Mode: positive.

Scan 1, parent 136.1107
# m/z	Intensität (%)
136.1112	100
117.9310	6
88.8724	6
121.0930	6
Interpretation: Best ion formula, uncertain: C9H14N+. A better scan would help confirm this. Retention time: 426 s.

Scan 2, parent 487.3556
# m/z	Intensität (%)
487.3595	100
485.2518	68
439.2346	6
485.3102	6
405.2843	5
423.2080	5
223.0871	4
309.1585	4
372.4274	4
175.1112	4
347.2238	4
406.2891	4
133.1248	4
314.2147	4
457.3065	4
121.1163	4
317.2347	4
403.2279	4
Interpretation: Best ion formula, uncertain: C25H52NaO7+. Another ion of the same compound would help confirm this. Retention time: 430 s.

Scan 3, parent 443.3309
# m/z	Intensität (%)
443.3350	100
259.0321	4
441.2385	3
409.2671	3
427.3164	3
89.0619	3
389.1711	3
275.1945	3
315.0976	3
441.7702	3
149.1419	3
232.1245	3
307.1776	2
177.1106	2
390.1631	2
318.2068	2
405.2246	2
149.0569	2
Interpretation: Best ion formula, uncertain: C23H48NaO6+. Another ion of the same compound would help confirm this. Retention time: 413 s.

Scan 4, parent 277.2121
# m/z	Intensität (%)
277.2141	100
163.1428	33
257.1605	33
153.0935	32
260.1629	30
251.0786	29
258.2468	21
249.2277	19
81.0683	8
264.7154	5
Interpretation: Ion formula C16H30NaO2+; adduct and structure open. Another ion of the same compound would help confirm this. Some main peaks are unassigned, so the spectrum may be mixed. Retention time: 437 s.

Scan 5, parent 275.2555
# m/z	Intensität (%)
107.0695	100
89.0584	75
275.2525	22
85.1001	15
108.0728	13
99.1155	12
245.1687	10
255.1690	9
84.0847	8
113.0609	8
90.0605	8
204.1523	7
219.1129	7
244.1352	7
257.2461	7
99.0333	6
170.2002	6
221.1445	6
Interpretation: Best ion formula, uncertain: C16H35O3+. A better scan would help confirm this. Retention time: 406 s.
Structure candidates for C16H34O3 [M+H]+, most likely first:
  2-(2-dodecoxyethoxy)ethanol, CCCCCCCCCCCCOCCOCCO (21%)
  something else (79%)

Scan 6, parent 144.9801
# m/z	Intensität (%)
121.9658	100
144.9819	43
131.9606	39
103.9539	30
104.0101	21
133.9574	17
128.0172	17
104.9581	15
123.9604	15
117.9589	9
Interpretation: Reads as inorganic or metal-containing ion. Retention time: 433 s.

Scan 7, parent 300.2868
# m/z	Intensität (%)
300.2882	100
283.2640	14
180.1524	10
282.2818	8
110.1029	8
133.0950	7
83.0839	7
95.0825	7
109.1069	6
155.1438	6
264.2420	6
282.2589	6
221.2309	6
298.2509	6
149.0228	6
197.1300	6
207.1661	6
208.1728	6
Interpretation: Precursor loses NH3 to 283.2640. Best ion formula, uncertain: C18H38NO2+. Retention time: 414 s.

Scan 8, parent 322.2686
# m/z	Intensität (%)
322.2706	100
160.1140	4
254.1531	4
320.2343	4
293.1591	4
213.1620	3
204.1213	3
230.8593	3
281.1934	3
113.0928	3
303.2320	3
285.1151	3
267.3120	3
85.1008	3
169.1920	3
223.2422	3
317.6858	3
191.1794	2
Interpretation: Best ion formula, uncertain: C18H37NNaO2+. Another ion of the same compound would help confirm this. Retention time: 411 s.

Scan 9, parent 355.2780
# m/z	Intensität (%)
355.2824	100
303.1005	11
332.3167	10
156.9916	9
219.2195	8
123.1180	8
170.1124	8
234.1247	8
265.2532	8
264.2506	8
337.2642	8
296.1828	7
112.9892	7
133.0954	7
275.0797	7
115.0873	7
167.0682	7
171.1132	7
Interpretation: Best ion formula, uncertain: C19H40NaO4+. Another ion of the same compound would help confirm this. Retention time: 417 s.

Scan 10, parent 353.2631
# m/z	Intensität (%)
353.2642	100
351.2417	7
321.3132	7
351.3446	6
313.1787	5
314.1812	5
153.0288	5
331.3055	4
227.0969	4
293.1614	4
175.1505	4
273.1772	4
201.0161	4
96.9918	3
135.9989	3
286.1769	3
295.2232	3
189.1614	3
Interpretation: Ion formula C19H38NaO4+; adduct and structure open. Another ion of the same compound would help confirm this. Retention time: 441 s.

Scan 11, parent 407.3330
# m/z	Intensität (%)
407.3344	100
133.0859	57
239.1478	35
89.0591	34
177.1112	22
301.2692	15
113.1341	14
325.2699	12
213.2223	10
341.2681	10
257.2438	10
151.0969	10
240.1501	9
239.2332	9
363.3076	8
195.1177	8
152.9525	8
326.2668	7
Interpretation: Fragments: 239.1478 C10H23O6+, 113.1341 C8H17+. Tentatively Laureth-5, CCCCCCCCCCCCOCCOCCOCCOCCOCCO or a related isomer (C22H46O6, [M+H]+). Class: Organooxygen compounds. Retention time: 403 s.
Structure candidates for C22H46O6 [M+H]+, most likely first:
  Laureth-5, CCCCCCCCCCCCOCCOCCOCCOCCOCCO (37%)
  CCCCCCCCC(C)CCOCCOCCOCCOCCOCCO (3%)
  something else (60%)

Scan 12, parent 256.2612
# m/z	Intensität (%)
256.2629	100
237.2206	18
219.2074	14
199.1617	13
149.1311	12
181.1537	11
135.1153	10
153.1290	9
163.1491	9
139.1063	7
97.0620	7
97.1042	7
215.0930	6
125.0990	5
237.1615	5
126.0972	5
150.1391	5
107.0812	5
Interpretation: Best ion formula, uncertain: C16H34NO+. A better scan would help confirm this. Retention time: 437 s.

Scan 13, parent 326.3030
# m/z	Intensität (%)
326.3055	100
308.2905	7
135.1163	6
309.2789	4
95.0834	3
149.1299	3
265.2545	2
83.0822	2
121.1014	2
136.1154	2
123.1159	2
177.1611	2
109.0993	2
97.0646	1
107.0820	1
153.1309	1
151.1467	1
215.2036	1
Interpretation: Precursor loses NH3 to 309.2789. Main product ions: 309.2789 C20H37O2+, 265.2545 C18H33O+, 135.1163 C10H15+. Ion formula C20H40NO2+; adduct and structure open. Retention time: 424 s.

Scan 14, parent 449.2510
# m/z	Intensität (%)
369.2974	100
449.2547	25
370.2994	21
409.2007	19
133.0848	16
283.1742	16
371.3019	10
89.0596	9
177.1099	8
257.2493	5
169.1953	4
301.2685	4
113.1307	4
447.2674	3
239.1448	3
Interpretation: Precursor loses SO3 to 369.2974. Best ion formula, uncertain: C20H42NaO7S+. Retention time: 399 s.
Structure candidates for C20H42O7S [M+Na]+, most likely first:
  2-[2-(2-tetradecoxyethoxy)ethoxy]ethyl hydrogen sulfate, CCCCCCCCCCCCCCOCCOCCOCCOS(=O)(=O)O (47%)
  something else (53%)

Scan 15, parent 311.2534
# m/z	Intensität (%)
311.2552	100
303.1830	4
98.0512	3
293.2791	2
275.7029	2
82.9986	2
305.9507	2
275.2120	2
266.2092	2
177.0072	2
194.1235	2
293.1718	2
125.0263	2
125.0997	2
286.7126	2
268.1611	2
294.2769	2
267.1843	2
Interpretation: Best ion formula, uncertain: C17H36NaO3+. Another ion of the same compound would help confirm this. Retention time: 431 s.

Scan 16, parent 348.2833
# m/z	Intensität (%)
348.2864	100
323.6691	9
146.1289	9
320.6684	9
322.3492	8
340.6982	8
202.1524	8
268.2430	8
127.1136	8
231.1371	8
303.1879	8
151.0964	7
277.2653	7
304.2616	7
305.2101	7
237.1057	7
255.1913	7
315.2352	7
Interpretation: Best ion formula, uncertain: C20H39NNaO2+. Another ion of the same compound would help confirm this. Retention time: 427 s.

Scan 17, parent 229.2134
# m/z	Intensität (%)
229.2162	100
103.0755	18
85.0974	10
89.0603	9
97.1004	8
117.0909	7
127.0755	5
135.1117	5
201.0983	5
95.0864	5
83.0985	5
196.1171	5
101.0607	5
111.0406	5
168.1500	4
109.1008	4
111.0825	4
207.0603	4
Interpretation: Best ion formula, uncertain: C14H29O2+. A better scan would help confirm this. Retention time: 427 s.

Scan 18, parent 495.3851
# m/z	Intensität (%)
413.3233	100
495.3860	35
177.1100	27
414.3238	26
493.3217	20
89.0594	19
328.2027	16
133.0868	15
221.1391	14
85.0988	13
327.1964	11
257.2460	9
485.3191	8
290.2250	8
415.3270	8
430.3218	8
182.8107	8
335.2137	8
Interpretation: Best ion formula, uncertain: C26H55O8+. A better scan would help confirm this. Retention time: 402 s.
Structure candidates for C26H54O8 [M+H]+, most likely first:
  Dodecylheptaglycol, CCCCCCCCCCCCOCCOCCOCCOCCOCCOCCOCCO (28%)
  CCCCCCCCCCCCC(O)COCCOCCOCCOCCOCCOCCO (4%)
  CCCCCCCC(CCCC)OCCOCCOCCOCCOCCOCCOCCO (4%)
  something else (64%)

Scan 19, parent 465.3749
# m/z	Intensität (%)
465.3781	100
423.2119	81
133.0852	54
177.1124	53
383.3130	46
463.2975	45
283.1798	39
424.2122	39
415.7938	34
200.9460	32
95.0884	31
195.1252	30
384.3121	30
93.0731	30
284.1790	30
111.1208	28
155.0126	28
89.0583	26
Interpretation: Ion formula C25H53O7+; adduct and structure open. A better scan would help confirm this. Some main peaks are unassigned, so the spectrum may be mixed. Retention time: 424 s.

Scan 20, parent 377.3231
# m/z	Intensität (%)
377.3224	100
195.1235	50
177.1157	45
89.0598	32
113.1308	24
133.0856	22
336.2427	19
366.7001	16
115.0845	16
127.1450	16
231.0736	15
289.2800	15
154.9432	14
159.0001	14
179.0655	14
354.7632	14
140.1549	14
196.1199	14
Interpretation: Best ion formula, uncertain: C21H45O5+. A better scan would help confirm this. Some main peaks are unassigned, so the spectrum may be mixed. Retention time: 427 s.

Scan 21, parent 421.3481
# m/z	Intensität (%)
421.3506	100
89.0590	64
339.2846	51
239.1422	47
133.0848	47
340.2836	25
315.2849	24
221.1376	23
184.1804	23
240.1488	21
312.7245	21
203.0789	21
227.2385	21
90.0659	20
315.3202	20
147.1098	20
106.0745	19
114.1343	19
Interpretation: Best ion formula, uncertain: C23H49O6+. A better scan would help confirm this. Some main peaks are unassigned, so the spectrum may be mixed. Retention time: 425 s.

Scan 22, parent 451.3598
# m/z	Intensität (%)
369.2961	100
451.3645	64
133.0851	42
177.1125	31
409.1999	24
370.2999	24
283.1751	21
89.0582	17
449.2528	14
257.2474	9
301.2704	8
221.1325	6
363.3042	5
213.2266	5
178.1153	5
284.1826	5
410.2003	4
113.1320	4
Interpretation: Ion C24H51O7+, likely [M+H]+ of C24H50O7; structure open. A better scan would help confirm this. Retention time: 400 s.
Structure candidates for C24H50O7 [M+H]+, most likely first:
  Hexaethylene glycol monododecyl ether, CCCCCCCCCCCCOCCOCCOCCOCCOCCOCCO (33%)
  something else (67%)

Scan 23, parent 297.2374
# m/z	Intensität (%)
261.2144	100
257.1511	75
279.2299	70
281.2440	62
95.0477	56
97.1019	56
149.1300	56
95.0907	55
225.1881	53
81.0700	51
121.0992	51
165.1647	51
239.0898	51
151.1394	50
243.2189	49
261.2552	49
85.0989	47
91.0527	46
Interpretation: Precursor loses H2O to 279.2299. Best ion formula, uncertain: C16H34NaO3+. Another ion of the same compound would help confirm this. Retention time: 408 s.

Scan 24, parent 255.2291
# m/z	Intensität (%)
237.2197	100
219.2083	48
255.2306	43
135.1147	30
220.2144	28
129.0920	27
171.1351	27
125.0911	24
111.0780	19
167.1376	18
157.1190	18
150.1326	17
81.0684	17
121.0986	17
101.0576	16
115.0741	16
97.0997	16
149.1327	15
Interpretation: Precursor loses H2O to 237.2197, 2 H2O to 219.2083. Best ion formula, uncertain: C16H31O2+. A better scan would help confirm this. Retention time: 441 s.

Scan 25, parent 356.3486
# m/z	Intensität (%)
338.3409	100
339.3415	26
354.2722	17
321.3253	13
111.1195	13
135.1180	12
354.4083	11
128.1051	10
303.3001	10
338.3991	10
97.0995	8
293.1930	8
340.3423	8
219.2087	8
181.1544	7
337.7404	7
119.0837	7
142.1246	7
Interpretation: Precursor loses H2O to 338.3409. Best ion formula, uncertain: C22H46NO2+. Retention time: 438 s.

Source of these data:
Species: Homo sapiens
Acquired on: maXis
Study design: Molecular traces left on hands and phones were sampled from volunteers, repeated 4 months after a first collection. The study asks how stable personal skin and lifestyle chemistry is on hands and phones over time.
Run details: time: 4 months after first collection (Time2); material: hand skin swab; extract: ethanol-water (1:1); method: maXis Impact, ESI positive
Data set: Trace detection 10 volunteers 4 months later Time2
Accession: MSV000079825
